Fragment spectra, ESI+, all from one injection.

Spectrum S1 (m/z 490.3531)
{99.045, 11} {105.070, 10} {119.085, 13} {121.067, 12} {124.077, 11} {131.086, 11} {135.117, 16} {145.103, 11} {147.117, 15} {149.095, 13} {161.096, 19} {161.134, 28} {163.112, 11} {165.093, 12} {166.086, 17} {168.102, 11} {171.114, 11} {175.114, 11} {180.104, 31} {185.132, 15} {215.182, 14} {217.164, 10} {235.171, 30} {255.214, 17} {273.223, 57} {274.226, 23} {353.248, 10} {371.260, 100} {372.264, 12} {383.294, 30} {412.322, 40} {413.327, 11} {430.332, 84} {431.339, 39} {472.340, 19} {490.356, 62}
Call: Best ion formula, uncertain: C29H48NO5+. This scan alone may not settle the call. Elutes at 4.7 min.
Fragment ions: m/z 99.045 C5H7O2+; m/z 105.070 C8H9+; m/z 119.085 C9H11+; m/z 131.086 C10H11+; m/z 135.117 C10H15+; m/z 147.117 C11H15+; m/z 161.096 C11H13O+; m/z 161.134 C12H17+; m/z 163.112 C11H15O+; m/z 166.086 C9H12NO2+; m/z 168.102 C9H14NO2+; m/z 185.132 C14H17+; m/z 215.182 C16H23+; m/z 235.171 C15H23O2+; m/z 273.223 C19H29O+; m/z 371.260 C24H35O3+; m/z 383.294 C26H39O2+; m/z 412.322 C27H42NO2+ (C2H6O3 lost); m/z 430.332 C27H44NO3+ (C2H4O2 lost); m/z 472.340 C29H46NO4+ (H2O lost); m/z 490.356 C29H48NO5+ precursor

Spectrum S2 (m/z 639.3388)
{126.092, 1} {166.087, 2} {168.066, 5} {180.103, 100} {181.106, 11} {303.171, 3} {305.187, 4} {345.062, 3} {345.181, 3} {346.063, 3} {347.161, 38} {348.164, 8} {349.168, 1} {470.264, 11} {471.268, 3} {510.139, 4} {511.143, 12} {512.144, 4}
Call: C34H47N4O8+; most likely C34H46N4O8 as [M+H]+. No structure assigned. Elutes at 4.8 min.
Fragment ions: m/z 168.066 C8H10NO3+; m/z 305.187 C17H25N2O3+; m/z 347.161 C18H23N2O5+; m/z 470.264 C26H36N3O5+

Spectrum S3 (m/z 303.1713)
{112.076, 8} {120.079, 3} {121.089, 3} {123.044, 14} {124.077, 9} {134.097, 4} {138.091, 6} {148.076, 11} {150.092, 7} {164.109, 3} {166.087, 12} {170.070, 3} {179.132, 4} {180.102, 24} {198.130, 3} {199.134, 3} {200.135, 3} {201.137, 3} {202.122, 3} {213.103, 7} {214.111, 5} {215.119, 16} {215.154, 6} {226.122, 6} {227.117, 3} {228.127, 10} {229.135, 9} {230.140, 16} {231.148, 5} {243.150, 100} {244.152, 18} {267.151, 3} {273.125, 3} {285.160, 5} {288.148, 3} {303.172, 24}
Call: Tentatively CCC1=C(C)C(=O)NC1=Cc1[nH]c(C)c(CCC(=O)O)c1C or a related isomer (C17H22N2O3, [M+H]+). Class: Tetrapyrroles and derivatives. Elutes at 4.8 min.
Structure candidates for C17H22N2O3 [M+H]+, most likely first: CCC1=C(C)C(=O)NC1=Cc1[nH]c(C)c(CCC(=O)O)c1C (0.29); CCC1=C(CC)C(=Cc2[nH]cc(CCC(=O)O)c2C)NC1=O (0.05); CCC1=C(C)C(=O)NC1=Cc1cc(C)c(CCCC(=O)O)[nH]1 (0.04); other (0.62)
Fragment ions: m/z 112.076 C6H10NO+; m/z 123.044 C7H7O2+; m/z 124.077 C7H10NO+; m/z 138.091 C8H12NO+; m/z 148.076 C9H10NO+; m/z 150.092 C9H12NO+; m/z 166.087 C9H12NO2+; m/z 213.103 C13H13N2O+ (C4H10O2 lost); m/z 215.119 C13H15N2O+ (C4H8O2 lost); m/z 215.154 C14H19N2+ (C3H4O3 lost); m/z 226.122 C15H16NO+ (C2H7NO2 lost); m/z 229.135 C14H17N2O+ (C3H6O2 lost); m/z 231.148 C14H19N2O+ (C3H4O2 lost); m/z 243.150 C15H19N2O+ (C2H4O2 lost); m/z 285.160 C17H21N2O2+ (H2O lost); m/z 303.172 C17H23N2O3+ precursor

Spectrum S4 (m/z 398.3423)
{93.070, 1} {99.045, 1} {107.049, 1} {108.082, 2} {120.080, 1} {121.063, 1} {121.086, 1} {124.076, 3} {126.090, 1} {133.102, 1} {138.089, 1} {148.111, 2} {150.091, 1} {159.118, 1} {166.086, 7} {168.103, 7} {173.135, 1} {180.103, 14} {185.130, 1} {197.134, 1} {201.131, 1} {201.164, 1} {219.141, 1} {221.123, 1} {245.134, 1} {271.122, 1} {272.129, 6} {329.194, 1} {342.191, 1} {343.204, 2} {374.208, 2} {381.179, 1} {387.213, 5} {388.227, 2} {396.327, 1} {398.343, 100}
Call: Best ion formula, uncertain: C27H44NO+. This scan alone may not settle the call. Elutes at 4.8 min.

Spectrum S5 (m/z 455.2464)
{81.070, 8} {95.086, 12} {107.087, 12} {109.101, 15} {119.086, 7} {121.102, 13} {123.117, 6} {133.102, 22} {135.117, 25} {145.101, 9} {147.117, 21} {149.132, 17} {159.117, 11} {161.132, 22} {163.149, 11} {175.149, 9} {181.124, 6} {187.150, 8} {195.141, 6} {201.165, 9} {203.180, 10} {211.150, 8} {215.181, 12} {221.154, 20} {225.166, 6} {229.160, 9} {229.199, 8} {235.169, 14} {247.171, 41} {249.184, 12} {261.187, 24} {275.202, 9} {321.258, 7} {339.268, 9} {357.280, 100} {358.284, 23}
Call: Likely CC(CCC(=O)O)C1CCC2C3CCC4CC(OS(=O)(=O)O)CCC4(C)C3CC(O)C12C or a close isomer (C24H40O7S, [M+H-H2O]+). Class: Steroids and steroid derivatives. Elutes at 5.0 min.
Structure candidates for C24H40O7S [M+H-H2O]+, most likely first: CC(CCC(=O)O)C1CCC2C3CCC4CC(OS(=O)(=O)O)CCC4(C)C3CC(O)C12C (0.18); deoxycholic acid sulfate, CC(CCC(=O)OS(=O)(=O)O)C1CCC2C3C(O)CC4CCCCC4(C)C3CC(O)C12C (0.03); other (0.79)
Fragment ions: m/z 81.070 C6H9+; m/z 95.086 C7H11+; m/z 107.087 C8H11+; m/z 109.101 C8H13+; m/z 119.086 C9H11+; m/z 121.102 C9H13+; m/z 123.117 C9H15+; m/z 133.102 C10H13+; m/z 135.117 C10H15+; m/z 145.101 C11H13+; m/z 147.117 C11H15+; m/z 149.132 C11H17+; m/z 159.117 C12H15+; m/z 161.132 C12H17+; m/z 163.149 C12H19+; m/z 175.149 C13H19+; m/z 181.124 C11H17O2+; m/z 187.150 C14H19+; m/z 201.165 C15H21+; m/z 203.180 C15H23+; m/z 211.150 C16H19+; m/z 215.181 C16H23+; m/z 221.154 C14H21O2+; m/z 225.166 C14H25S+; m/z 229.160 C16H21O+; m/z 229.199 C14H29S+; m/z 235.169 C15H23O2+; m/z 247.171 C16H23O2+; m/z 249.184 C16H25O2+; m/z 275.202 C18H27O2+; m/z 357.280 C24H37O2+ (H2O4S lost)

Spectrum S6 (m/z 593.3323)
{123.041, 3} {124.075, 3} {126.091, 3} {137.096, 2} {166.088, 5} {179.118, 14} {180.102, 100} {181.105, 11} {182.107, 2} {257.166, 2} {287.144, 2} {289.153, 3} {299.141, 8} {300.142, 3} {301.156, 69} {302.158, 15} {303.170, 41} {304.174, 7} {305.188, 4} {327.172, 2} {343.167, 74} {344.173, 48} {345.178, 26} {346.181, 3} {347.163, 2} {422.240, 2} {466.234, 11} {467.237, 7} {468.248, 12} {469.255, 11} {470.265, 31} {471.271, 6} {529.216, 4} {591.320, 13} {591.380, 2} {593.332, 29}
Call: C33H45N4O6+; most likely C33H44N4O6 as [M+H]+. No structure assigned. This scan alone may not settle the call. Elutes at 5.0 min.
Structure candidates for C33H44N4O6 [M+H]+, most likely first: CCC1=C(C)C(=O)NC1CC1=NC(=Cc2[nH]c(CC3NC(=O)C(CC)C3C)c(C)c2CCC(=O)O)C(CCC(=O)O)=C1C (in silico) (0.09); CCC=C(C)C(Cc1[nH]c(C=C2N=C(CC3NC(=O)C(C)=C3CC)C(C)=C2CCC(=O)O)c(CCC(=O)O)c1C)NC=O (0.03); other (0.88)
Fragment ions: m/z 179.118 C10H15N2O+; m/z 299.141 C17H19N2O3+; m/z 301.156 C17H21N2O3+; m/z 303.170 C17H23N2O3+; m/z 343.167 C19H23N2O4+; m/z 345.178 C14H25N4O6+; m/z 466.234 C26H32N3O5+; m/z 467.237 C30H31N2O3+; m/z 468.248 C26H34N3O5+; m/z 470.265 C26H36N3O5+; m/z 593.332 C33H45N4O6+ precursor

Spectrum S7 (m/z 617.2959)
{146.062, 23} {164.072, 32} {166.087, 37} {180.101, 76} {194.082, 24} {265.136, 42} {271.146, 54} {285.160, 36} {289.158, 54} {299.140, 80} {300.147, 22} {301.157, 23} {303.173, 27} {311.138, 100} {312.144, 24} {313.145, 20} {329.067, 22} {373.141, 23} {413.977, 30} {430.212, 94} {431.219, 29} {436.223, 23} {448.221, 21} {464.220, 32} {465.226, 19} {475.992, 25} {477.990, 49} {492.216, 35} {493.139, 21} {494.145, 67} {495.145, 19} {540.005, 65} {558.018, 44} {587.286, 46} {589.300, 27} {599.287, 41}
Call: Losses from the precursor: H2O to 599.287, CO to 589.300, CH2O to 587.286. Elutes at 5.0 min.

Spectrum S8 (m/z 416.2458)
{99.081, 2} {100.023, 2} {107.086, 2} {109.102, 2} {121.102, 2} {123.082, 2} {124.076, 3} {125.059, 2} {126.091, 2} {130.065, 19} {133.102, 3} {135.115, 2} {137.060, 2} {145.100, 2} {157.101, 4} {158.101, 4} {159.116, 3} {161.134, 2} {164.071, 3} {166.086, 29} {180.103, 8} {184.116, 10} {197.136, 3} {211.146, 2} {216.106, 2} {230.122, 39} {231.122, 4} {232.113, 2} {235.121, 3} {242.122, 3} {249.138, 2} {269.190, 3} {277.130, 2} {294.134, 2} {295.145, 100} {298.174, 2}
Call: Low-mass fragments fit 130.065 C9H8N+. Ranked ion formulas (unconfirmed): C21H38NO5S+ 0.15. Elutes at 5.1 min.

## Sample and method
Species: Homo sapiens
Mass spectrometer: maXis
Preparation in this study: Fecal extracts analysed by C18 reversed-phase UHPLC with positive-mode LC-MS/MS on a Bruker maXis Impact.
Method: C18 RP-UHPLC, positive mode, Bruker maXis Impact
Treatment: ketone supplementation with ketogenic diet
Material: feces
Time: post supplementation
Study: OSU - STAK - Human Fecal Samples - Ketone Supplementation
Tags: fecal, ketone, human
